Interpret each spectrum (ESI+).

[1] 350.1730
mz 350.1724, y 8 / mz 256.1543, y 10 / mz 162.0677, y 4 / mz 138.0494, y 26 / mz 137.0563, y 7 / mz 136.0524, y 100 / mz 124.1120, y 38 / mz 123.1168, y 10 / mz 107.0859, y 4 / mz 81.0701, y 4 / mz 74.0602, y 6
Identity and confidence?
Formula candidates: C15H29NO6P+ (score 0.19, explains 78%). Low-mass fragments fit 124.1120 C8H14N+, 123.1168 C9H15+, 74.0602 C3H8NO+. Retention 918 s.

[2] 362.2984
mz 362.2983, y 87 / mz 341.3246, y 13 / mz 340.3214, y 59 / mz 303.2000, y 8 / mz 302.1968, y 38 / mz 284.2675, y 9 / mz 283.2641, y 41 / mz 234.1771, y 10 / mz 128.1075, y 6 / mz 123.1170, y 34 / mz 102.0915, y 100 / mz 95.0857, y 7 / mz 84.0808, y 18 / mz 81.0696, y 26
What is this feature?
Low-mass fragments fit 128.1075 C7H14NO+, 123.1170 C9H15+, 102.0915 C5H12NO+, 95.0857 C7H11+, 84.0808 C5H10N+, 81.0696 C6H9+. Retention 962 s.

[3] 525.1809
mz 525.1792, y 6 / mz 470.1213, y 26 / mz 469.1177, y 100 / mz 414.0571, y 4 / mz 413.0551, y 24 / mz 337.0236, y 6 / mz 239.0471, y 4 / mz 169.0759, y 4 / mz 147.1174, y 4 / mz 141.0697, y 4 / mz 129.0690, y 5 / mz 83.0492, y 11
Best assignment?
Likely formula C25H34O8P2 ([M+H]+, ion C25H35O8P2+). Retention 961 s.
Peak formulas, by exact mass: 83.0492 = C5H7O+; 141.0697 = C11H9+; 337.0236 = C11H15O8P2+; 413.0551 = C17H19O8P2+; 469.1177 = C21H27O8P2+ (C4H8 lost); 525.1792 = C25H35O8P2+ precursor
Structure candidates for C25H34O8P2 [M+H]+, most likely first: CC(C)(C)c1ccc(OP2(=O)OCC3(CO2)COP(=O)(Oc2ccc(C(C)(C)C)cc2)OC3)cc1 (in silico): 12%; CC(C)(C)c1ccccc1OP1(=O)OCC2(CO1)COP(=O)(Oc1ccccc1C(C)(C)C)OC2 (in silico): 5%; other: 83%

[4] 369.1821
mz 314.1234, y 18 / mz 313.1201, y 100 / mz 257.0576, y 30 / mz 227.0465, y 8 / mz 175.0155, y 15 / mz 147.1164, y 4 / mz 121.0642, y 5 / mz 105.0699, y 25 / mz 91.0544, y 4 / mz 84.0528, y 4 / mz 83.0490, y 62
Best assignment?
Best ion formula, uncertain: C21H25N2O4+. Retention 896 s.

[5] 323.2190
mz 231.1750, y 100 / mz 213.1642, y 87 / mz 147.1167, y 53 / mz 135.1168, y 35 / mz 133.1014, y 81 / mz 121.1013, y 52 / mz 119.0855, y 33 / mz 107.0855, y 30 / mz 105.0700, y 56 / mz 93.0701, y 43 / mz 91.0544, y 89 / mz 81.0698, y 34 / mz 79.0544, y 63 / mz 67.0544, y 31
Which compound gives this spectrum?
Best ion formula, uncertain: C19H31O4+. Retention 807 s.
Peak formulas, by exact mass: 67.0544 = C5H7+; 79.0544 = C6H7+; 81.0698 = C6H9+; 91.0544 = C7H7+; 93.0701 = C7H9+; 105.0700 = C8H9+; 107.0855 = C8H11+; 119.0855 = C9H11+; 121.1013 = C9H13+; 133.1014 = C10H13+; 135.1168 = C10H15+; 147.1167 = C11H15+; 213.1642 = C16H21+; 231.1750 = C16H23O+ (C3H8O3 lost)

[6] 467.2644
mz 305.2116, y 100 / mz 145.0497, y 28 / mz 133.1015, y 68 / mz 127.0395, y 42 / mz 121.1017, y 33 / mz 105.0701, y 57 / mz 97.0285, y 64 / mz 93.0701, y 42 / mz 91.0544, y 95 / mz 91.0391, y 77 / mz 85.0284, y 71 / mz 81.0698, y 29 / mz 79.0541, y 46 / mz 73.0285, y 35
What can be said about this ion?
Likely the lipid MGMG 16:4 (C25H40O9, [M+H-H2O]+). Retention 805 s.
Peak formulas, by exact mass: 73.0285 = C3H5O2+; 79.0541 = C6H7+; 81.0698 = C6H9+; 85.0284 = C4H5O2+; 91.0391 = C3H7O3+; 91.0544 = C7H7+; 93.0701 = C7H9+; 97.0285 = C5H5O2+; 105.0701 = C8H9+; 121.1017 = C9H13+; 127.0395 = C6H7O3+; 133.1015 = C10H13+; 145.0497 = C6H9O4+; 305.2116 = C19H29O3+

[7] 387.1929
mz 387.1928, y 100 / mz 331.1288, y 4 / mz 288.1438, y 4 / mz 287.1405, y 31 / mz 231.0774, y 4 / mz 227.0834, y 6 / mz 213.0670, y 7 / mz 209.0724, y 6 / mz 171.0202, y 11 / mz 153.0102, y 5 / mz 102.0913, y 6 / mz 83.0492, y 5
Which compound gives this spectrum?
Low-mass fragments fit 102.0913 C5H12NO+, 83.0492 C5H7O+. Retention 887 s.

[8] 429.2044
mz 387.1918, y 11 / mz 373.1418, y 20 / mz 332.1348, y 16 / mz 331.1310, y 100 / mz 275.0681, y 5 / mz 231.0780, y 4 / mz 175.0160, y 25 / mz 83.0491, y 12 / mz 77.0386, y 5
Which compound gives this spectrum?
Formula candidates: C21H34O7P+ (score 0.61, explains 80%); C26H30NaO4+ (score 0.10, explains 80%). If right, neutral C21H33O7P, [M+H]+. If C21H34O7P+: assigned ions: 373.1418 C17H26O7P+, 331.1310 C15H24O6P+, 275.0681 C11H16O6P+, 231.0780 C10H16O4P+, 175.0160 C6H8O4P+, 83.0491 C5H7O+, 77.0386 C6H5+. Losses from the precursor: C4H8 to 373.1418. Retention 908 s.

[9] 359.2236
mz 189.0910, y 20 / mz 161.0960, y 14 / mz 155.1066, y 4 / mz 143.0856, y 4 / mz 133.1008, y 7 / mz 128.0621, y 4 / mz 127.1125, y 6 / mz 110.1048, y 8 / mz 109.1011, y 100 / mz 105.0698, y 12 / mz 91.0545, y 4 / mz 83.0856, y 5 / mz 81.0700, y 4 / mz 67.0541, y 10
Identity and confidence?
Likely formula C22H30O4 ([M+H]+, ion C22H31O4+). Retention 787 s.
Peak formulas, by exact mass: 67.0541 = C5H7+; 83.0856 = C6H11+; 91.0545 = C7H7+; 105.0698 = C8H9+; 109.1011 = C8H13+; 127.1125 = C8H15O+; 133.1008 = C10H13+; 161.0960 = C11H13O+; 189.0910 = C12H13O2+

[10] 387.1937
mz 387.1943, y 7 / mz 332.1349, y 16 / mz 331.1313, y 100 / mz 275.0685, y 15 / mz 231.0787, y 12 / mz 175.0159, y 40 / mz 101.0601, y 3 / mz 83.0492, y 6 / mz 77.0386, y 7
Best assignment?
Formula candidates: C19H32O6P+ (score 0.30, explains 79%). Losses from the precursor: C4H8 to 331.1313. Low-mass fragments fit 83.0492 C5H7O+, 77.0386 C6H5+. Retention 828 s.

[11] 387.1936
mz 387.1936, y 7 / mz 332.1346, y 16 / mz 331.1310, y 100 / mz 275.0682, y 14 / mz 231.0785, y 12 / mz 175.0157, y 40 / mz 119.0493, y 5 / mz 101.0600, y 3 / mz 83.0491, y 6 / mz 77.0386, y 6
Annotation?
Formula candidates: C24H28NaO3+ (score 0.09, explains 79%). Losses from the precursor: C4H8 to 331.1310. Low-mass fragments fit 83.0491 C5H7O+, 77.0386 C6H5+. Retention 826 s.

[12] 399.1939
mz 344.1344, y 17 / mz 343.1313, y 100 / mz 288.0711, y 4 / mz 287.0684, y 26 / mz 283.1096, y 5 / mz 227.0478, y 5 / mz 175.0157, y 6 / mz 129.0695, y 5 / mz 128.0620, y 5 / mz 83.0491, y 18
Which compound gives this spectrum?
Formula candidates: C20H32O6P+ (score 0.14, explains 84%). Losses from the precursor: C4H8 to 343.1313. Low-mass fragments fit 83.0491 C5H7O+. Retention 930 s.

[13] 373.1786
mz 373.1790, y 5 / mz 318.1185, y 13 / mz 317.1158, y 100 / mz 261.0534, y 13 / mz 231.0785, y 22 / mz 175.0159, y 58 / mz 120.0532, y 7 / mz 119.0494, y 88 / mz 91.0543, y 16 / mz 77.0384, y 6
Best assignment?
Formula candidates: C18H30O6P+ (score 0.10, explains 87%). Losses from the precursor: C4H8 to 317.1158. Low-mass fragments fit 91.0543 C7H7+, 77.0384 C6H5+. Retention 816 s.

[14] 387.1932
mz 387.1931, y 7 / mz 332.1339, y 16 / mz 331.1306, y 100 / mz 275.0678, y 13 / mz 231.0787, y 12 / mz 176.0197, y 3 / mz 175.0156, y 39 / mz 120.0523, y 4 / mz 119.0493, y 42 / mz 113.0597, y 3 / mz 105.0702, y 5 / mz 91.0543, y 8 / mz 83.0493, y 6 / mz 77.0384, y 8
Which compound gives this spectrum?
Formula candidates: C24H28NaO3+ (score 0.10, explains 77%). Losses from the precursor: C4H8 to 331.1306. Low-mass fragments fit 91.0543 C7H7+, 83.0493 C5H7O+, 77.0384 C6H5+. Retention 825 s.

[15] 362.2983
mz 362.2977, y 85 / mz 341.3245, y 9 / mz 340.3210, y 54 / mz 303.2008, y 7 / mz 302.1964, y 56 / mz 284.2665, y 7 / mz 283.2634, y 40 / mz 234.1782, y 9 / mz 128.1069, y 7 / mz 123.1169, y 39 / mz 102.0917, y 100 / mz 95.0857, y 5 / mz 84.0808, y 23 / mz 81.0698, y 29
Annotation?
Low-mass fragments fit 128.1069 C7H14NO+, 123.1169 C9H15+, 102.0917 C5H12NO+, 95.0857 C7H11+, 84.0808 C5H10N+, 81.0698 C6H9+. Retention 958 s.

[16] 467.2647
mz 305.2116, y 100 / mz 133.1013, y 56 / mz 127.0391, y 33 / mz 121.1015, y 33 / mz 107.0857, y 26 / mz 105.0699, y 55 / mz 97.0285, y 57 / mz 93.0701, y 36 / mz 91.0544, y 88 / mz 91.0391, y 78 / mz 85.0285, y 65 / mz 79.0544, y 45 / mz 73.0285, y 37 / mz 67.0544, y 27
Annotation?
Likely the lipid MGMG 16:4 (C25H40O9, [M+H-H2O]+). Retention 802 s.
Peak formulas, by exact mass: 67.0544 = C5H7+; 73.0285 = C3H5O2+; 79.0544 = C6H7+; 85.0285 = C4H5O2+; 91.0391 = C3H7O3+; 91.0544 = C7H7+; 93.0701 = C7H9+; 97.0285 = C5H5O2+; 105.0699 = C8H9+; 107.0857 = C8H11+; 121.1015 = C9H13+; 127.0391 = C6H7O3+; 133.1013 = C10H13+; 305.2116 = C19H29O3+

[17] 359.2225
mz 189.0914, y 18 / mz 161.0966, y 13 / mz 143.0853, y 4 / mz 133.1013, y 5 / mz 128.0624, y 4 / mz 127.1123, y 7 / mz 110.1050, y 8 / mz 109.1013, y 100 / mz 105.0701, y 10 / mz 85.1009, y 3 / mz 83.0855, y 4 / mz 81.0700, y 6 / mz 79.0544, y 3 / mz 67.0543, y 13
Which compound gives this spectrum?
Likely formula C22H30O4 ([M+H]+, ion C22H31O4+). Retention 783 s.
Peak formulas, by exact mass: 67.0543 = C5H7+; 81.0700 = C6H9+; 83.0855 = C6H11+; 105.0701 = C8H9+; 109.1013 = C8H13+; 127.1123 = C8H15O+; 133.1013 = C10H13+; 161.0966 = C11H13O+; 189.0914 = C12H13O2+

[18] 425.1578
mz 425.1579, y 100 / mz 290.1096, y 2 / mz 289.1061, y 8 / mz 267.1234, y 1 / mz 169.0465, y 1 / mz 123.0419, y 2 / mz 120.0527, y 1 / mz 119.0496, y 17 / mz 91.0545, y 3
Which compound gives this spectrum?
Likely formula C22H26O7 ([M+Na]+, ion C22H26NaO7+). Likely class: Benzene and substituted derivatives. Retention 760 s.
Peak formulas, by exact mass: 91.0545 = C7H7+; 119.0496 = C8H7O+; 123.0419 = C5H8NaO2+; 169.0465 = C6H10NaO4+; 267.1234 = C14H19O5+; 289.1061 = C14H18NaO5+; 425.1579 = C22H26NaO7+ precursor

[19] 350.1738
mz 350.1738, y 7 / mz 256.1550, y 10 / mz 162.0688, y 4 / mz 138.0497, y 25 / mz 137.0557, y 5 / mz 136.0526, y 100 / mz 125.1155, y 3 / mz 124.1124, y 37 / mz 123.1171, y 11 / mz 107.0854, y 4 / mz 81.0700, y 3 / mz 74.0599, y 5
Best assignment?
Low-mass fragments fit 124.1124 C8H14N+, 123.1171 C9H15+. Retention 921 s.

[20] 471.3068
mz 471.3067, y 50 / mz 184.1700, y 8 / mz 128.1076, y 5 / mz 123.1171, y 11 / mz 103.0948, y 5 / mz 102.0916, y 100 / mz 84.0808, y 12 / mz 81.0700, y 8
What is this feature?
Best ion formula, uncertain: C24H43N2O7+. Retention 695 s.
Peak formulas, by exact mass: 81.0700 = C6H9+; 84.0808 = C5H10N+; 102.0916 = C5H12NO+; 123.1171 = C9H15+; 128.1076 = C7H14NO+; 184.1700 = C11H22NO+; 471.3067 = C24H43N2O7+ precursor

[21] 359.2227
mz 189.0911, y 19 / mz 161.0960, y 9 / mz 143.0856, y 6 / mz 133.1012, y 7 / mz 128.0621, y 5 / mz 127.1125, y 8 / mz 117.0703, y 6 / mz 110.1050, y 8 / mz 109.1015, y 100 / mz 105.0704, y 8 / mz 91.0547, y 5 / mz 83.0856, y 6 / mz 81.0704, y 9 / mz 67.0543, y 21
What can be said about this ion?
Likely formula C22H30O4 ([M+H]+, ion C22H31O4+). Retention 782 s.
Peak formulas, by exact mass: 67.0543 = C5H7+; 81.0704 = C6H9+; 83.0856 = C6H11+; 91.0547 = C7H7+; 105.0704 = C8H9+; 109.1015 = C8H13+; 117.0703 = C9H9+; 127.1125 = C8H15O+; 133.1012 = C10H13+; 143.0856 = C11H11+; 161.0960 = C11H13O+; 189.0911 = C12H13O2+

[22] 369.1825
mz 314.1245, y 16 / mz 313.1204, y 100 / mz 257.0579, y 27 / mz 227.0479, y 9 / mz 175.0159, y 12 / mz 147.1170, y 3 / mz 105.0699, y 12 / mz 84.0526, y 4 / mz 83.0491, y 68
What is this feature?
Best ion formula, uncertain: C21H25N2O4+. Retention 900 s.

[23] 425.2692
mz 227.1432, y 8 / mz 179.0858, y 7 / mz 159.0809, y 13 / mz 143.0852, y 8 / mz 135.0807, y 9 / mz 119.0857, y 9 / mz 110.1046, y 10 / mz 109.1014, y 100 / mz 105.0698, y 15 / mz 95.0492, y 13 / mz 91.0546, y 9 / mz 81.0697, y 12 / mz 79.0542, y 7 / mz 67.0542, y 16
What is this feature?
Tentatively Apo-10a(2)-fucoxanthinal, CC(C=CC=O)=CC=CC=C(C)C=CC=C(C)C(=O)CC12OC1(C)CC(O)CC2(C)C or a related isomer (C27H36O4, [M+H]+). Likely class: Prenol lipids. Retention 926 s.
Peak formulas, by exact mass: 67.0542 = C5H7+; 79.0542 = C6H7+; 81.0697 = C6H9+; 91.0546 = C7H7+; 95.0492 = C6H7O+; 105.0698 = C8H9+; 109.1014 = C8H13+; 119.0857 = C9H11+; 135.0807 = C9H11O+; 143.0852 = C11H11+; 159.0809 = C11H11O+; 179.0858 = C14H11+; 227.1432 = C16H19O+
Structure candidates for C27H36O4 [M+H]+, most likely first: Apo-10a(2)-fucoxanthinal, CC(C=CC=O)=CC=CC=C(C)C=CC=C(C)C(=O)CC12OC1(C)CC(O)CC2(C)C: 40%; CC(C=CC=O)=CC=CC=C(C)C=CC=C(C)C(=O)CC(=O)C1(C)CC(O)CC1(C)C (in silico): 5%; other: 55%

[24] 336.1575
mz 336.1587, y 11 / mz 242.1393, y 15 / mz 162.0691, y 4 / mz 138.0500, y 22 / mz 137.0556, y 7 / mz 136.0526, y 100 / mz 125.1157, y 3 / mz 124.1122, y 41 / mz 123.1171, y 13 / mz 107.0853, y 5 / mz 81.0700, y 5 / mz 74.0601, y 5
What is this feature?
Best ion formula, uncertain: C15H27ClNO5+. Retention 806 s.
Peak formulas, by exact mass: 74.0601 = C3H8NO+; 81.0700 = C6H9+; 107.0853 = C8H11+; 123.1171 = C9H15+; 124.1122 = C8H14N+; 136.0526 = C5H11ClNO+; 162.0691 = C7H13ClNO+; 242.1393 = C12H20NO4+ (C3H7ClO lost); 336.1587 = C15H27ClNO5+ precursor
Structure candidates for C15H26ClNO5 [M+H]+, most likely first: CC1(C)CC(OC(=O)CCC(=O)O)CC(C)(C)N1OCCCl (in silico): 15%; other: 85%

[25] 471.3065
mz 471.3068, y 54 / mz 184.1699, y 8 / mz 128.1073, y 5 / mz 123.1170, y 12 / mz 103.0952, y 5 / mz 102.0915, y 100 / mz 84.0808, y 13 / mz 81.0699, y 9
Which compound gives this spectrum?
Best ion formula, uncertain: C24H43N2O7+. Retention 693 s.
Peak formulas, by exact mass: 81.0699 = C6H9+; 84.0808 = C5H10N+; 102.0915 = C5H12NO+; 123.1170 = C9H15+; 128.1073 = C7H14NO+; 184.1699 = C11H22NO+; 471.3068 = C24H43N2O7+ precursor

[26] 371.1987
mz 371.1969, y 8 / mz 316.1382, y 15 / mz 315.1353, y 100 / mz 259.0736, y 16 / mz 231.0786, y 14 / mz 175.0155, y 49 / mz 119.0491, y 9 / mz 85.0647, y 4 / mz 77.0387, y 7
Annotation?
Formula candidates: C19H32O5P+ (score 0.21, explains 89%). Losses from the precursor: C4H8 to 315.1353. Low-mass fragments fit 77.0387 C6H5+. Retention 907 s.

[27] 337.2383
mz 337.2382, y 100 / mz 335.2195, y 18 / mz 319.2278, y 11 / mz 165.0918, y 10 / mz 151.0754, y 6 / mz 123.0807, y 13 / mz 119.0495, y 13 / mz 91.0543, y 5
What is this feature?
Likely formula C20H32O4 ([M+H]+, ion C20H33O4+). Retention 878 s.
Peak formulas, by exact mass: 91.0543 = C7H7+; 119.0495 = C8H7O+; 123.0807 = C8H11O+; 151.0754 = C9H11O2+; 165.0918 = C10H13O2+; 319.2278 = C20H31O3+ (H2O lost); 337.2382 = C20H33O4+ precursor

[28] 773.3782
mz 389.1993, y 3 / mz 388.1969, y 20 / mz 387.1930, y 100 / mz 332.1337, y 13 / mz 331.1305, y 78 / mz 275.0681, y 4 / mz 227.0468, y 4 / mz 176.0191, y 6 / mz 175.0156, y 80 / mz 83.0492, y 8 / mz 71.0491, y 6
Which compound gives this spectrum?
The ion at 387.1930 would be the monomer if this is a proton-bound dimer. Low-mass fragments fit 83.0492 C5H7O+, 71.0491 C4H7O+. Retention 830 s.

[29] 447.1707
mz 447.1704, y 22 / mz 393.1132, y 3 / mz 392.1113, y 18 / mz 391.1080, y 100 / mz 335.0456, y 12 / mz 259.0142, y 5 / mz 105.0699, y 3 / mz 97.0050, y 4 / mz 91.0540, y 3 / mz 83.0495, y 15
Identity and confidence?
Formula candidates: C20H33O7P2+ (score 0.09, explains 79%). Losses from the precursor: C4H8 to 391.1080. Low-mass fragments fit 83.0495 C5H7O+. Retention 856 s.

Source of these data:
Source: Pseudo-nitzschia multistriata
MS platform: Bruker Daltonics maXis series
Study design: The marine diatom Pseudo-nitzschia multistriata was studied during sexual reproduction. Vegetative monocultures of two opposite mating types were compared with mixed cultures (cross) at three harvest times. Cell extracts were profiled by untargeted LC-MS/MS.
This injection: material: cell pellet endo-metabolites; medium: artificial sea water
Title: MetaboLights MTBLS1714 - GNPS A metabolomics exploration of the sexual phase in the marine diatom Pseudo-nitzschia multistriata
